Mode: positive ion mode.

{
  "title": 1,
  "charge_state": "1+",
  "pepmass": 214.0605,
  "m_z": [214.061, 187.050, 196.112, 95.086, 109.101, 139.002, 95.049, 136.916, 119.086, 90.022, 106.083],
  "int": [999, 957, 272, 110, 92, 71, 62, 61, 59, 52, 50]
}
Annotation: Ion C11H8N3O2+, likely [M+H]+ of C11H7N3O2; structure open. This scan alone may not settle the call. (p = 0.77). Observed at 567 s.
Fragment ions: 187.050 = C10H7N2O2+ (HCN lost) | 214.061 = C11H8N3O2+ (precursor)

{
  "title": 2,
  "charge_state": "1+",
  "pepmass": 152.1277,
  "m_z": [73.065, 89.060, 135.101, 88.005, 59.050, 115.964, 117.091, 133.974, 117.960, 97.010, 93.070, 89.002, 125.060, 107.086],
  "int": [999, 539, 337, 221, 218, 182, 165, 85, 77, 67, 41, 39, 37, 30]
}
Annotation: Tentatively 2-(2-Ethoxyethoxy)ethanol, CCOCCOCCO (C6H14O3, [M+NH4]+). Class: Organooxygen compounds. (p = 0.64). Observed at 571 s.
Possible structures for C6H14O3 [M+NH4]+ (probability): 2-(2-Ethoxyethoxy)ethanol, CCOCCOCCO 0.64 | other 0.36
Fragment ions: 59.050 = C3H7O+ (C3H11NO2 lost) | 73.065 = C4H9O+ (C2H9NO2 lost) | 89.060 = C4H9O2+ (C2H9NO lost) | 117.091 = C6H13O2+ (H2O + NH3 lost) | 135.101 = C6H15O3+ (NH3 lost)

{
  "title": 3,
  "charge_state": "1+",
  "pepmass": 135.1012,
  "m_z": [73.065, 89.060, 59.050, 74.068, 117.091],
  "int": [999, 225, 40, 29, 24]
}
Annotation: [M+H]+ of C6H14O3, probably 2-(2-Ethoxyethoxy)ethanol, CCOCCOCCO. Class: Organooxygen compounds. (p = 0.80). Observed at 553 s.
Possible structures for C6H14O3 [M+H]+ (probability): 2-(2-Ethoxyethoxy)ethanol, CCOCCOCCO 0.80 | other 0.20
Fragment ions: 73.065 = C4H9O+ (C2H6O2 lost) | 89.060 = C4H9O2+ (C2H6O lost)

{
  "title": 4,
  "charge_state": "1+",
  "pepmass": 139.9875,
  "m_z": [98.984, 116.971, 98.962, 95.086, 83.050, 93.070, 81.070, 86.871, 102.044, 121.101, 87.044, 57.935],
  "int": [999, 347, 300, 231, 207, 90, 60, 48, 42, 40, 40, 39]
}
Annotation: No confident match or formula. Observed at 572 s.

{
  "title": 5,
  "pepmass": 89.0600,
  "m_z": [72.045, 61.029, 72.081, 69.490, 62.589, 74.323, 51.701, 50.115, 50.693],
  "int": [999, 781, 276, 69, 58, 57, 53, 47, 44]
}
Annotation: Best ion formula, uncertain: C4H9O2+. May be an in-source fragment. Much of the strong signal is not assigned to this ion. Observed at 559 s.

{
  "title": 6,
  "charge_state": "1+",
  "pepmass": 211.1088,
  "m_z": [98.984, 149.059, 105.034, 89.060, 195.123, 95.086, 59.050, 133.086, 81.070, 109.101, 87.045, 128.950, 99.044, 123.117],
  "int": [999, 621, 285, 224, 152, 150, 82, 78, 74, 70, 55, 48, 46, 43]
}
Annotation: Ion C8H20O4P+, likely [M+H]+ of C8H19O4P; structure open. Observed at 571 s.

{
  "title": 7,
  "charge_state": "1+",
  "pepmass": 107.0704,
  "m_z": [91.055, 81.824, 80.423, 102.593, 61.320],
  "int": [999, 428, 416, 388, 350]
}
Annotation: Best ion formula, uncertain: C4H11O3+. This scan alone may not settle the call. Much of the strong signal is not assigned to this ion. Observed at 560 s.

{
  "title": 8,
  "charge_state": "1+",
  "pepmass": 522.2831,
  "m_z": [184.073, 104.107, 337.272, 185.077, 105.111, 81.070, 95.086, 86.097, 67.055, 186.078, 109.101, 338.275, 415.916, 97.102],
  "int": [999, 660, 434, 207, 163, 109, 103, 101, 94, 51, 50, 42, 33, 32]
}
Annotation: A weak lead: LPS 18:2, C24H44NO9P, [M+H]+. (p = 0.54). Observed at 552 s.
Fragment ions: 67.055 = C5H7+ | 81.070 = C6H9+ | 86.097 = C5H12N+ | 95.086 = C7H11+ | 104.107 = C5H14NO+ | 109.101 = C8H13+ | 184.073 = C5H15NO4P+

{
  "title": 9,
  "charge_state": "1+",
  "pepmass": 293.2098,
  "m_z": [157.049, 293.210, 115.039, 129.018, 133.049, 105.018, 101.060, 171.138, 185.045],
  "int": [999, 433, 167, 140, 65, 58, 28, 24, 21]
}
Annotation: The ion is C18H29O3+. This scan alone may not settle the call. Much of the strong signal is not assigned to this ion. Observed at 567 s.

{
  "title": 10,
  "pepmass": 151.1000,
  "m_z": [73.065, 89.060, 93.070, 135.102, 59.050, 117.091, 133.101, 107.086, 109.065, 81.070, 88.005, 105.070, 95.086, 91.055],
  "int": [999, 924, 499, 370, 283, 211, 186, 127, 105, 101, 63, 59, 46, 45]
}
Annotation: Small ions: 109.065 C7H9O+, 107.086 C8H11+, 105.070 C8H9+, 93.070 C7H9+, 81.070 C6H9+. Observed at 559 s.

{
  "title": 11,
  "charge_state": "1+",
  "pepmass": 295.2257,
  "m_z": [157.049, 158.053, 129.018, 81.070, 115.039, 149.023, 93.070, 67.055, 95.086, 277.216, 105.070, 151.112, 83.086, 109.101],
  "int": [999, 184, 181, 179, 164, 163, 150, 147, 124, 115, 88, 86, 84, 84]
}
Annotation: The ion is C18H31O3+. This scan alone may not settle the call. Much of the strong signal is not assigned to this ion. Observed at 560 s.

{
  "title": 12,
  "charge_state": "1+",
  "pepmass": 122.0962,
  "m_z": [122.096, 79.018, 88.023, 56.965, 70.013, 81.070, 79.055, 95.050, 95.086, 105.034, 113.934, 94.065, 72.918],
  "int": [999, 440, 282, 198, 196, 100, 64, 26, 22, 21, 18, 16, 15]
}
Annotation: The ion is C8H12N+. This scan alone may not settle the call. Much of the strong signal is not assigned to this ion. Observed at 569 s.

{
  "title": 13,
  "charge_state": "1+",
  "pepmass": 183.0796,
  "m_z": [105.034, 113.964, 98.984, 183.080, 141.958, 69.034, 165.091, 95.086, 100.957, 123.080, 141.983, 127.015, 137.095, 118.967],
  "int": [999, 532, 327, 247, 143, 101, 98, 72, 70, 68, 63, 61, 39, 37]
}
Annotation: [M+H]+ of C13H10O, probably Benzophenone, O=C(c1ccccc1)c1ccccc1. Class: Benzene and substituted derivatives. (p = 0.79). Observed at 562 s.
Possible structures for C13H10O [M+H]+ (probability): Benzophenone, O=C(c1ccccc1)c1ccccc1 0.79 | 1-phenylhepta-3,5-diyn-1-one, CC#CC#CCC(=O)c1ccccc1 0.04 | other 0.17
Fragment ions: 69.034 = C4H5O+ (C9H6 lost) | 105.034 = C7H5O+ benzoyl | 183.080 = C13H11O+ (precursor)

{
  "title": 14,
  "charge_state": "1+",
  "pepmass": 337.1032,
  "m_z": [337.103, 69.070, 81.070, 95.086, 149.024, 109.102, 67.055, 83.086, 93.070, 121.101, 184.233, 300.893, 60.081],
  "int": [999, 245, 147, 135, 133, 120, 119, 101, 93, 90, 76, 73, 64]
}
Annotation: Best ion formula, uncertain: C18H18NaO5+. (p = 0.77). Observed at 563 s.
Fragment ions: 67.055 = C5H7+ | 69.070 = C5H9+ | 81.070 = C6H9+ | 83.086 = C6H11+ | 93.070 = C7H9+ | 95.086 = C7H11+ | 109.102 = C8H13+ | 121.101 = C9H13+ | 149.024 = C8H5O3+ (C10H13NaO2 lost) | 337.103 = C18H18NaO5+ (precursor)

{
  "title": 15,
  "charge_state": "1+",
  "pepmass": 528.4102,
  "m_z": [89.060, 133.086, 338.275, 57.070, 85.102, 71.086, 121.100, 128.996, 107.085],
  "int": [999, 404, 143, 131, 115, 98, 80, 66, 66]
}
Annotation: [M+NH4]+ of C26H54O9; a weak lead is CCCCCCCCCCOCCOCCOCCOCCOCCOCCOCCOCCO or something close to it. (p = 0.68). Observed at 566 s.
Possible structures for C26H54O9 [M+NH4]+ (probability): CCCCCCCCCCOCCOCCOCCOCCOCCOCCOCCOCCO 0.68 | other 0.32
Fragment ions: 57.070 = C4H9+ | 71.086 = C5H11+ | 85.102 = C6H13+ | 89.060 = C4H9O2+ | 107.085 = C8H11+ | 121.100 = C9H13+ | 133.086 = C6H13O3+

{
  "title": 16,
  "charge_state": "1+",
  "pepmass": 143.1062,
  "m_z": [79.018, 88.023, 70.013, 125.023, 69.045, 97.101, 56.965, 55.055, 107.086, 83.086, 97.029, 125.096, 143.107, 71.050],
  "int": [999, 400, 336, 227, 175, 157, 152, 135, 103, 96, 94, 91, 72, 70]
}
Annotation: Ion C8H15O2+, likely [M+H]+ of C8H14O2; structure open. Much of the strong signal is not assigned to this ion. Observed at 555 s.

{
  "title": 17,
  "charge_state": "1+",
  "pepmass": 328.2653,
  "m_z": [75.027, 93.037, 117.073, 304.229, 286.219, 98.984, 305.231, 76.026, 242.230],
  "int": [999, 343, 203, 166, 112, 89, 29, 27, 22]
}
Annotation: Tentative formulas, best first: C19H38NOS+ 0.32. Losses from the precursor: C3H6 to 286.219. Observed at 567 s.

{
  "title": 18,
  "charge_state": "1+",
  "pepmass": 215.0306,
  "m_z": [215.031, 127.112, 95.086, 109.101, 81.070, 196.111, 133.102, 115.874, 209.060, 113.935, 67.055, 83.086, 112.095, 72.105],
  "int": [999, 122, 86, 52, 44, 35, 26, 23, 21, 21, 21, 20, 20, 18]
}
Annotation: No confident match or formula. Observed at 563 s.

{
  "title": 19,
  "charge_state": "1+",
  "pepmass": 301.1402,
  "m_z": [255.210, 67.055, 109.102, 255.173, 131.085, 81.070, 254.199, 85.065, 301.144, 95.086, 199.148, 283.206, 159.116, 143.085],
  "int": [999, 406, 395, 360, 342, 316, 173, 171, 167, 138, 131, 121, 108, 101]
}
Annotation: Best ion formula, uncertain: C16H22NaO4+. (p = 0.51). Observed at 561 s.
Fragment ions: 67.055 = C5H7+ | 81.070 = C6H9+ | 85.065 = C5H9O+ | 95.086 = C7H11+ | 109.102 = C8H13+ (C8H9NaO4 lost) | 131.085 = C10H11+ (C6H11NaO4 lost) | 143.085 = C11H11+ (C5H11NaO4 lost) | 159.116 = C12H15+ (C4H7NaO4 lost) | 199.148 = C15H19+ (CH3NaO4 lost) | 301.144 = C16H22NaO4+ (precursor)

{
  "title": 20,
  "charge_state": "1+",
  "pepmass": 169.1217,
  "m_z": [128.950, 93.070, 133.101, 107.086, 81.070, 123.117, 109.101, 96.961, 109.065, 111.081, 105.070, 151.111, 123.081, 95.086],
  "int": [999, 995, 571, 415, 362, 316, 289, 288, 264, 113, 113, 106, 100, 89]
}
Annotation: Ion C10H17O2+, likely [M+H]+ of C10H16O2; structure open. (p = 0.96). Observed at 554 s.
Fragment ions: 81.070 = C6H9+ (C4H8O2 lost) | 93.070 = C7H9+ (C3H8O2 lost) | 95.086 = C7H11+ (C3H6O2 lost) | 105.070 = C8H9+ (C2H8O2 lost) | 107.086 = C8H11+ (C2H6O2 lost) | 109.065 = C7H9O+ (C3H8O lost) | 109.101 = C8H13+ (C2H4O2 lost) | 111.081 = C7H11O+ (C3H6O lost) | 123.081 = C8H11O+ (C2H6O lost) | 123.117 = C9H15+ (CH2O2 lost) | 133.101 = C10H13+ (2 H2O lost) | 151.111 = C10H15O+ (H2O lost)

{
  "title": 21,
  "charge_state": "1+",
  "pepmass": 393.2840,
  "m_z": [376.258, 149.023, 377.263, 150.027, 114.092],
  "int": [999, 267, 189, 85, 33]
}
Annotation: Best ion formula, uncertain: C21H37N4O3+. (p = 0.64). Observed at 564 s.
Possible structures for C21H33N3O3 [M+NH4]+ (probability): CC(C)(C)C(=O)Nc1cc(NC(=O)C(C)(C)C)cc(NC(=O)C(C)(C)C)c1 0.25 | other 0.75
Fragment ions: 149.023 = C8H5O3+ | 376.258 = C21H34N3O3+ (NH3 lost)

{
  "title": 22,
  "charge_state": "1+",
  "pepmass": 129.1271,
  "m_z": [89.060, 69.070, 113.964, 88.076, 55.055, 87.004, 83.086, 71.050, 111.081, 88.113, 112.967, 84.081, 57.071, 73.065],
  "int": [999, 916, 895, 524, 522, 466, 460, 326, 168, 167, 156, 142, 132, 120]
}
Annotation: Losses from the precursor: C2H6O to 83.086, C4H8 to 73.065. Small ions: 88.113 C5H14N+, 84.081 C5H10N+, 83.086 C6H11+, 73.065 C4H9O+, 71.050 C4H7O+, 69.070 C5H9+, 57.071 C4H9+, 55.055 C4H7+. Observed at 554 s.

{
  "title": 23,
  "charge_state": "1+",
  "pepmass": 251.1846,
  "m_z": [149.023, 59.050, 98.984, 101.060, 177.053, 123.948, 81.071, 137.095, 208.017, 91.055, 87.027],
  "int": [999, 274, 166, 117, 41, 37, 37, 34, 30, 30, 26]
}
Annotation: Small ions: 59.050 C3H7O+. Observed at 569 s.

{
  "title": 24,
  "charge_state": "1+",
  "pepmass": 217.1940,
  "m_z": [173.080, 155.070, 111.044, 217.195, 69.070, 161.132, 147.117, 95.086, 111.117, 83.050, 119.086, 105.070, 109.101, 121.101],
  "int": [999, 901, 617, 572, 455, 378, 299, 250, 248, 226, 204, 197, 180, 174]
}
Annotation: Best ion formula, uncertain: C16H25+. Observed at 552 s.

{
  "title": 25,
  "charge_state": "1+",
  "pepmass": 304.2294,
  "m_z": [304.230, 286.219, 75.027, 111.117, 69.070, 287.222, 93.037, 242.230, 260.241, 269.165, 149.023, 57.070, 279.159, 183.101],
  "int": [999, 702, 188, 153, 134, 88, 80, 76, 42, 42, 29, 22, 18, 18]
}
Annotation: Tentative formulas, best first: C16H34NO2S+ 0.53. Top candidate: [M+H]+ of C16H33NO2S. If C16H34NO2S+: assigned ions: 286.219 C16H32NOS+, 260.241 C15H34NS+, 111.117 C8H15+, 93.037 C3H9OS+, 75.027 C3H7S+, 69.070 C5H9+. Losses from the precursor: H2O to 286.219. Observed at 561 s.

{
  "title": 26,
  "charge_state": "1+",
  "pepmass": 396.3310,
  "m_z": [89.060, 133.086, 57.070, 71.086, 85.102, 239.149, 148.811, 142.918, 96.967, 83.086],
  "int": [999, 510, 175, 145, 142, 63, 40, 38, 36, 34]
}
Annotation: [M+NH4]+ of C20H42O6; a weak lead is 2-[2-[2-[2-(2-decoxyethoxy)ethoxy]ethoxy]ethoxy]ethanol, CCCCCCCCCCOCCOCCOCCOCCOCCO or something close to it. Class: Organooxygen compounds. (p = 0.50). Observed at 572 s.
Possible structures for C20H42O6 [M+NH4]+ (probability): 2-[2-[2-[2-(2-decoxyethoxy)ethoxy]ethoxy]ethoxy]ethanol, CCCCCCCCCCOCCOCCOCCOCCOCCO 0.50 | CCCCC(C)CCCCOCCOCCOCCOCCOCCO 0.06 | CCCCCCC(C)CCOCCOCCOCCOCCOCCO 0.05 | CC(C)CCCCCCCOCCOCCOCCOCCOCCO 0.04 | CCCCCC(C)CCCOCCOCCOCCOCCOCCO 0.04 | other 0.31
Fragment ions: 57.070 = C4H9+ | 71.086 = C5H11+ | 85.102 = C6H13+ | 89.060 = C4H9O2+ | 133.086 = C6H13O3+ | 239.149 = C10H23O6+ (C10H23N lost)

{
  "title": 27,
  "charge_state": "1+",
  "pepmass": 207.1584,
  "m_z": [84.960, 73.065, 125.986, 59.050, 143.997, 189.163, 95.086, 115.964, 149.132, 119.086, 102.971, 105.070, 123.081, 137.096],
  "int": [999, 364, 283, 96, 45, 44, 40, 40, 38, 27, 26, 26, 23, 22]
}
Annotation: Ion C10H23O4+, likely [M+H]+ of C10H22O4; structure open. Much of the strong signal is not assigned to this ion. Observed at 559 s.

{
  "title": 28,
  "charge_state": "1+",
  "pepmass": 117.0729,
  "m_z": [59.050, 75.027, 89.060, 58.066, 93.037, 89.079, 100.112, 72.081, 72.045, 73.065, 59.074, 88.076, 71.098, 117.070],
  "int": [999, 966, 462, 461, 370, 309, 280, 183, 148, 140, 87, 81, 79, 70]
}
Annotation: Losses from the precursor: CO to 89.079, C3H6 to 75.027. Observed at 568 s.

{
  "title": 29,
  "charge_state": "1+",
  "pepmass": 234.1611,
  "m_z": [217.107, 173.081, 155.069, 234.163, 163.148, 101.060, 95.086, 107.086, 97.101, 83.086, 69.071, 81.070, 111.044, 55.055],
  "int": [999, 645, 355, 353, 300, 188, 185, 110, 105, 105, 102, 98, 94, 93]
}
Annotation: Small ions: 163.148 C12H19+, 107.086 C8H11+, 97.101 C7H13+, 95.086 C7H11+, 83.086 C6H11+, 81.070 C6H9+, 69.071 C5H9+, 55.055 C4H7+. Observed at 560 s.

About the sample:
Listed for the study as a whole: Bacteria, Fungi
Mass spectrometer: Q Exactive Plus
Preparation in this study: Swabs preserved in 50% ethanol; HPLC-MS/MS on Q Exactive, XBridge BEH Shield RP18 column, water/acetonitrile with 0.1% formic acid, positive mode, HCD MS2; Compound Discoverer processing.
Material: building material coupon swab
Setting: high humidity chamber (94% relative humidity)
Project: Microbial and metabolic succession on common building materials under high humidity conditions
